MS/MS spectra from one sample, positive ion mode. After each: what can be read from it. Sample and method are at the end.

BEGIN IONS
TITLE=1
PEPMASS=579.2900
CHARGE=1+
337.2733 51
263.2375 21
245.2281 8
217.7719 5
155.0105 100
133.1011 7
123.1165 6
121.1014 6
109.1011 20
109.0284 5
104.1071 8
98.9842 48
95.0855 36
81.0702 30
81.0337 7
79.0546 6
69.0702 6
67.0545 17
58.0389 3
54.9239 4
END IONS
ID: Best ion formula, uncertain: C27H48O11P+. Retention 353 s.
Annotated peaks: 337.2733: C21H37O3+; 263.2375: C18H31O+; 155.0105: C3H8O5P+; 133.1011: C10H13+; 123.1165: C9H15+; 121.1014: C9H13+; 109.1011: C8H13+; 109.0284: C6H5O2+; 98.9842: H4O4P+; 95.0855: C7H11+; 81.0702: C6H9+; 81.0337: C5H5O+; 79.0546: C6H7+; 69.0702: C5H9+; 67.0545: C5H7+

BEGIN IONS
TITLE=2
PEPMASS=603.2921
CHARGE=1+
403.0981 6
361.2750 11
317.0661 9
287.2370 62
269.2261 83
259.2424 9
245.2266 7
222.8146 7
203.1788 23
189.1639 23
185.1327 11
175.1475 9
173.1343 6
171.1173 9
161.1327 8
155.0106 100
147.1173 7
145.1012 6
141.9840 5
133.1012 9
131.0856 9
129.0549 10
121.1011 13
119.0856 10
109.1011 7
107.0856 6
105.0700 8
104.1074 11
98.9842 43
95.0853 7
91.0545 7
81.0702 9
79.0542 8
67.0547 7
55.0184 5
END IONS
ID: Best ion formula, uncertain: C29H48O11P+. Retention 348 s.
Annotated peaks: 361.2750: C23H37O3+; 317.0661: C16H13O7+; 287.2370: C20H31O+; 269.2261: C20H29+; 259.2424: C19H31+; 245.2266: C18H29+; 203.1788: C15H23+; 189.1639: C14H21+; 185.1327: C14H17+; 175.1475: C13H19+; 171.1173: C13H15+; 161.1327: C12H17+; 155.0106: C3H8O5P+; 147.1173: C11H15+; 145.1012: C11H13+; 133.1012: C10H13+; 131.0856: C10H11+; 129.0549: C6H9O3+; 121.1011: C9H13+; 119.0856: C9H11+; 109.1011: C8H13+; 107.0856: C8H11+; 105.0700: C8H9+; 98.9842: H4O4P+; 95.0853: C7H11+; 91.0545: C7H7+; 81.0702: C6H9+; 79.0542: C6H7+; 67.0547: C5H7+; 55.0184: C3H3O+

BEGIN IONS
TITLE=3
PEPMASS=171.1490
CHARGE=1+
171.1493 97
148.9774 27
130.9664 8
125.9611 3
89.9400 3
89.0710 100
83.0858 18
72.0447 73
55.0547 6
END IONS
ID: Tentatively 3-Cyclohexyl-1,1-dimethylurea, CN(C)C(=O)NC1CCCCC1 (C9H18N2O, [M+H]+). Retention 330 s.
Annotated peaks: 171.1493: C9H19N2O+ (precursor); 89.0710: C3H9N2O+ (loss of C6H10); 83.0858: C6H11+ (loss of C3H8N2O); 72.0447: C3H6NO+ (loss of C6H13N); 55.0547: C4H7+
Candidates for C9H18N2O [M+H]+, with the chance of each: 58% 3-Cyclohexyl-1,1-dimethylurea, CN(C)C(=O)NC1CCCCC1; 42% not listed

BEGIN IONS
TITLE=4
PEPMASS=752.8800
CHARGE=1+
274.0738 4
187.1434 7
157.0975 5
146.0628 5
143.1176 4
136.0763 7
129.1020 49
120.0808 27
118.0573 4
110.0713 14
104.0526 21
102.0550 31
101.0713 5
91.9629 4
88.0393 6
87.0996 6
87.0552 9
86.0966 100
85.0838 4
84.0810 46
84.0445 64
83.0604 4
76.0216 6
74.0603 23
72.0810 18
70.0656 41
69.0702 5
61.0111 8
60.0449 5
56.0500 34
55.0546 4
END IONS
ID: By mass alone: 157.0975 C7H13N2O2+, 136.0763 C8H10NO+, 120.0808 C8H10N+, 110.0713 C5H8N3+, 102.0550 C4H8NO2+, 88.0393 C3H6NO2+, 87.0552 C3H7N2O+, 86.0966 C5H12N+, 84.0810 C5H10N+, 84.0445 C4H6NO+, 74.0603 C3H8NO+, 72.0810 C4H10N+, 70.0656 C4H8N+, 60.0449 C2H6NO+, 56.0500 C3H6N+. Possible markers: 120.0808 (phenylalanine immonium), 86.0966 (leucine or isoleucine immonium), 84.0810 (lysine or pipecolate immonium). No formula scored well. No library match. Retention 327 s.

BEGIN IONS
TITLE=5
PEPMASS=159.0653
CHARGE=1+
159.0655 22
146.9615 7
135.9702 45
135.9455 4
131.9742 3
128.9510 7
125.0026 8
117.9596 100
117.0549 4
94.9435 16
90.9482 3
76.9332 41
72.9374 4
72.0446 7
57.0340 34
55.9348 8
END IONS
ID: Ion C7H11O4+, likely [M+H]+ of C7H10O4; structure open. Some main peaks are unassigned, so the spectrum may be mixed. Retention 333 s.

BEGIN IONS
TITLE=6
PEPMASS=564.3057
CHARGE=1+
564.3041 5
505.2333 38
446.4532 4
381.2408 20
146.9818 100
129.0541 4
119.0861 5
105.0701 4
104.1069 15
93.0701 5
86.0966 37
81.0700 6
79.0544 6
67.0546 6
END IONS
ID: Likely the lipid LPC 20:5 (C28H48NO7P, [M+Na]+). Retention 341 s.
Annotated peaks: 564.3041: C28H48NNaO7P+ (precursor); 505.2333: C25H39NaO7P+ (loss of C3H9N); 146.9818: C2H5NaO4P+; 119.0861: C9H11+; 104.1069: C5H14NO+; 93.0701: C7H9+; 86.0966: C5H12N+; 81.0700: C6H9+; 79.0544: C6H7+; 67.0546: C5H7+

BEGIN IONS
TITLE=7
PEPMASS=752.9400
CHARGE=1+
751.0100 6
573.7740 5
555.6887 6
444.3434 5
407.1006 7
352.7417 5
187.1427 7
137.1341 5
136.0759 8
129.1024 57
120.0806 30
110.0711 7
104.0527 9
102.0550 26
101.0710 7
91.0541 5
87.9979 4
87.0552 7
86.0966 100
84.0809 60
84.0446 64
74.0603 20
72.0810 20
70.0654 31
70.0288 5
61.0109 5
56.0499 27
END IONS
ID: By mass alone: 136.0759 C8H10NO+, 129.1024 C6H13N2O+, 120.0806 C8H10N+, 110.0711 C5H8N3+, 102.0550 C4H8NO2+, 101.0710 C4H9N2O+, 91.0541 C7H7+, 87.0552 C3H7N2O+, 86.0966 C5H12N+, 84.0809 C5H10N+, 84.0446 C4H6NO+, 74.0603 C3H8NO+, 72.0810 C4H10N+, 70.0654 C4H8N+, 56.0499 C3H6N+. Possible markers: 120.0806 (phenylalanine immonium), 86.0966 (leucine or isoleucine immonium), 84.0809 (lysine or pipecolate immonium). No formula scored well. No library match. Retention 346 s.

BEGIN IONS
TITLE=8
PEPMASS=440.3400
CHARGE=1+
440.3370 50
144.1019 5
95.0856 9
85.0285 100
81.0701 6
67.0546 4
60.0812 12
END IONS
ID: By mass alone: 144.1019 C7H14NO2+, 95.0856 C7H11+, 85.0285 C4H5O2+, 81.0701 C6H9+, 60.0812 C3H10N+. Possible markers: 85.0285 (the acylcarnitine marker). No formula scored well. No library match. Retention 340 s.

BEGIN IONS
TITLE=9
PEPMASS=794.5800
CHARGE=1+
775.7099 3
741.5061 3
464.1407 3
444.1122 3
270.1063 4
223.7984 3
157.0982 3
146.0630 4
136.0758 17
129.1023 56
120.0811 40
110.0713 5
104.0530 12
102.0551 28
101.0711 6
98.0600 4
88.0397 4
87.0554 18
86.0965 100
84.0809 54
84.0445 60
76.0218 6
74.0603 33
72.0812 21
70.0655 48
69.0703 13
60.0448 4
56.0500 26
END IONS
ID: By mass alone: 136.0758 C8H10NO+, 129.1023 C6H13N2O+, 120.0811 C8H10N+, 102.0551 C4H8NO2+, 101.0711 C4H9N2O+, 87.0554 C3H7N2O+, 86.0965 C5H12N+, 84.0809 C5H10N+, 84.0445 C4H6NO+, 74.0603 C3H8NO+, 72.0812 C4H10N+, 70.0655 C4H8N+, 69.0703 C5H9+, 56.0500 C3H6N+. Possible markers: 136.0758 (tyrosine immonium), 120.0811 (phenylalanine immonium), 86.0965 (leucine or isoleucine immonium). No formula scored well. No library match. Retention 343 s.

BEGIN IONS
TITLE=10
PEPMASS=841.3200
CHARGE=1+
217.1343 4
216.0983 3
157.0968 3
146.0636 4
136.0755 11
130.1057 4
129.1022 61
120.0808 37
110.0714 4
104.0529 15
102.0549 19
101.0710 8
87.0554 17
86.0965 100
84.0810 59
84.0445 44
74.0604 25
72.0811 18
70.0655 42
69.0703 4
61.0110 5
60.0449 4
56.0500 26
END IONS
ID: By mass alone: 129.1022 C6H13N2O+, 120.0808 C8H10N+, 102.0549 C4H8NO2+, 101.0710 C4H9N2O+, 87.0554 C3H7N2O+, 86.0965 C5H12N+, 84.0810 C5H10N+, 84.0445 C4H6NO+, 74.0604 C3H8NO+, 72.0811 C4H10N+, 70.0655 C4H8N+, 56.0500 C3H6N+. Possible markers: 120.0808 (phenylalanine immonium), 86.0965 (leucine or isoleucine immonium), 84.0810 (lysine or pipecolate immonium). No formula scored well. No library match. Retention 340 s.

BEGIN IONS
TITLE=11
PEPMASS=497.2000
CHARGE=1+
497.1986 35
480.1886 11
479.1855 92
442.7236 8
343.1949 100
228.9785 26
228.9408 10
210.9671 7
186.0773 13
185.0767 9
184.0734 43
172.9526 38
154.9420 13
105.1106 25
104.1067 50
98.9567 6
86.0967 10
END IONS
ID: By mass alone: 104.1067 C5H14NO+, 86.0967 C5H12N+. Possible markers: 104.1067 (choline). No formula scored well. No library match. Retention 353 s.

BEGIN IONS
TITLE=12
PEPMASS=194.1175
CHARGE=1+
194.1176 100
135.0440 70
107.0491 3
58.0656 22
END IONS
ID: Tentatively (4-carboxyphenyl)methyl-trimethylazanium, C[N+](C)(C)Cc1ccc(C(=O)O)cc1 (C11H16NO2, [M]+). Retention 346 s.
Annotated peaks: 194.1176: C11H16NO2+ (precursor); 135.0440: C8H7O2+ (loss of C3H9N); 107.0491: C7H7O+ (loss of C4H9NO); 58.0656: C3H8N+
Candidates for C11H16NO2 [M]+, with the chance of each: 58% (4-carboxyphenyl)methyl-trimethylazanium, C[N+](C)(C)Cc1ccc(C(=O)O)cc1; 6% (3-carboxyphenyl)methyl-trimethylazanium, C[N+](C)(C)Cc1cccc(C(=O)O)c1; 36% not listed

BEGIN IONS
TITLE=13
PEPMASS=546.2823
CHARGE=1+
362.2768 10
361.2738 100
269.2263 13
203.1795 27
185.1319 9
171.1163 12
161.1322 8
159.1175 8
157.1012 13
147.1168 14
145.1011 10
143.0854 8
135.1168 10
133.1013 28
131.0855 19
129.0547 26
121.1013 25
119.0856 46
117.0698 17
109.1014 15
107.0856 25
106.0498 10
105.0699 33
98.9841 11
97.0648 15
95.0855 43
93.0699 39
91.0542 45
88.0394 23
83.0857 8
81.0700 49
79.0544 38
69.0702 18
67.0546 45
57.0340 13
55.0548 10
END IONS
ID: Tentatively the lipid LPS 20:4 (C26H44NO9P, [M+H]+). Retention 351 s.
Annotated peaks: 361.2738: C23H37O3+; 269.2263: C20H29+; 203.1795: C15H23+; 185.1319: C14H17+; 171.1163: C13H15+; 161.1322: C12H17+; 159.1175: C12H15+; 157.1012: C12H13+; 147.1168: C11H15+; 145.1011: C11H13+; 143.0854: C11H11+; 135.1168: C10H15+; 133.1013: C10H13+; 131.0855: C10H11+; 129.0547: C6H9O3+; 121.1013: C9H13+; 119.0856: C9H11+; 117.0698: C9H9+; 109.1014: C8H13+; 107.0856: C8H11+; 106.0498: C3H8NO3+; 105.0699: C8H9+; 98.9841: H4O4P+; 97.0648: C6H9O+; 95.0855: C7H11+; 93.0699: C7H9+; 91.0542: C7H7+; 88.0394: C3H6NO2+; 83.0857: C6H11+; 81.0700: C6H9+; 79.0544: C6H7+; 69.0702: C5H9+; 67.0546: C5H7+; 57.0340: C3H5O+; 55.0548: C4H7+

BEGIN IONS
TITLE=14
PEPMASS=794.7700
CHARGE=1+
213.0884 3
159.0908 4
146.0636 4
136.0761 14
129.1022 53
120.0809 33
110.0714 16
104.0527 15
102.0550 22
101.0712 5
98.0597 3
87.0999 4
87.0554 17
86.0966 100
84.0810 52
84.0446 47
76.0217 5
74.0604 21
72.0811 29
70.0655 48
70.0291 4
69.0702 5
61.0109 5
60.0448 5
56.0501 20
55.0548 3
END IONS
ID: By mass alone: 136.0761 C8H10NO+, 129.1022 C6H13N2O+, 120.0809 C8H10N+, 110.0714 C5H8N3+, 102.0550 C4H8NO2+, 87.0554 C3H7N2O+, 86.0966 C5H12N+, 84.0810 C5H10N+, 84.0446 C4H6NO+, 74.0604 C3H8NO+, 72.0811 C4H10N+, 70.0655 C4H8N+, 56.0501 C3H6N+. Possible markers: 120.0809 (phenylalanine immonium), 110.0714 (histidine immonium), 86.0966 (leucine or isoleucine immonium). No formula scored well. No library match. Retention 334 s.

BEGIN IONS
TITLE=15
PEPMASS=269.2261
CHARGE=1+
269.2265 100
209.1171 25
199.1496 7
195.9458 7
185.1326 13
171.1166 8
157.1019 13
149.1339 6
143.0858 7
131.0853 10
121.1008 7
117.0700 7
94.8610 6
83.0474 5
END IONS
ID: Best ion formula, uncertain: C20H29+. Retention 352 s.
Annotated peaks: 269.2265: C20H29+ (precursor); 185.1326: C14H17+ (loss of C6H12); 171.1166: C13H15+ (loss of C7H14); 157.1019: C12H13+; 143.0858: C11H11+; 131.0853: C10H11+; 121.1008: C9H13+; 117.0700: C9H9+

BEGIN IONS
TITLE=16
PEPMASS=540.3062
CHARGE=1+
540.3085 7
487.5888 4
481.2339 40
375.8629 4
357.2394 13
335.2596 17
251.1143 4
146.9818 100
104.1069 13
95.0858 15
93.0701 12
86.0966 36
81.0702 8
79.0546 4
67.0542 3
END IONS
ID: Tentatively the lipid LPC 18:3 (C26H48NO7P, [M+Na]+). Retention 342 s.
Annotated peaks: 540.3085: C26H48NNaO7P+ (precursor); 481.2339: C23H39NaO7P+ (loss of C3H9N); 335.2596: C21H35O3+; 146.9818: C2H5NaO4P+; 104.1069: C5H14NO+; 95.0858: C7H11+; 93.0701: C7H9+; 86.0966: C5H12N+; 81.0702: C6H9+; 79.0546: C6H7+

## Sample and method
Species: Mus musculus
Mass spectrometer: Q Exactive
This injection: material: liver; extract: methanol-water (1:1); method: reverse phase C18, positive ESI, Q Exactive
Dataset: ABX 3D Mouse Plates 1-16
Tags: 3DMouse
